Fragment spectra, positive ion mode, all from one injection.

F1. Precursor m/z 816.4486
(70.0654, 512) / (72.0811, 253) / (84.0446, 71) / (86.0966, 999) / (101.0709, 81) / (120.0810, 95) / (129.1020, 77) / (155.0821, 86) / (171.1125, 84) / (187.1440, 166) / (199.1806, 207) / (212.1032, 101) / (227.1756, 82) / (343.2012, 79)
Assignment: Tentative composition C35H62N9O13+. tR 2.8 min.
Peak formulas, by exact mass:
- 70.0654: C4H8N+
- 72.0811: C4H10N+
- 84.0446: C4H6NO+
- 86.0966: C5H12N+
- 101.0709: C4H9N2O+
- 120.0810: C8H10N+
- 129.1020: C6H13N2O+
- 155.0821: C7H11N2O2+
- 171.1125: C8H15N2O2+
- 187.1440: C9H19N2O2+
- 199.1806: C11H23N2O+
- 212.1032: C9H14N3O3+
- 227.1756: C12H23N2O2+
- 343.2012: C20H27N2O3+

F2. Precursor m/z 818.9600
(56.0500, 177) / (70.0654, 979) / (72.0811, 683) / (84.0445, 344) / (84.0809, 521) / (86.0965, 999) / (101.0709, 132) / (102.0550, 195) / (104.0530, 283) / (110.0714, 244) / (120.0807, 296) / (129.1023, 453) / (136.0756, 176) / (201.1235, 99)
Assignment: By mass alone: 129.1023 C6H13N2O+, 120.0807 C8H10N+, 110.0714 C5H8N3+, 102.0550 C4H8NO2+, 101.0709 C4H9N2O+, 86.0965 C5H12N+, 84.0809 C5H10N+, 84.0445 C4H6NO+, 72.0811 C4H10N+, 70.0654 C4H8N+, 56.0500 C3H6N+. Commonly read as 120.0807 (phenylalanine immonium), 110.0714 (histidine immonium), 86.0965 (leucine or isoleucine immonium), though other structures fit. tR 3.9 min.

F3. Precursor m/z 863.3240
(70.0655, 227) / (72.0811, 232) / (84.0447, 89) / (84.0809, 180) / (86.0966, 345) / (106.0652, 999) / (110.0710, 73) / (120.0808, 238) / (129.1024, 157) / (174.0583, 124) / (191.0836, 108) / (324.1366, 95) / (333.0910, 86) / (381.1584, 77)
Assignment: By mass alone: 129.1024 C6H13N2O+, 120.0808 C8H10N+, 110.0710 C5H8N3+, 106.0652 C7H8N+, 86.0966 C5H12N+, 84.0809 C5H10N+, 84.0447 C4H6NO+, 72.0811 C4H10N+, 70.0655 C4H8N+. Commonly read as 120.0808 (phenylalanine immonium), 86.0966 (leucine or isoleucine immonium), 84.0809 (lysine or pipecolate immonium), though other structures fit. tR 4.0 min.

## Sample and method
Source: Mus musculus
Acquired on: Q Exactive
Extract: methanol-water (1:1)
Material: caecum
Method: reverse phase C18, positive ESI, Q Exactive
Data set: ABX 3D Mouse Plates 1-16
Tags: 3DMouse
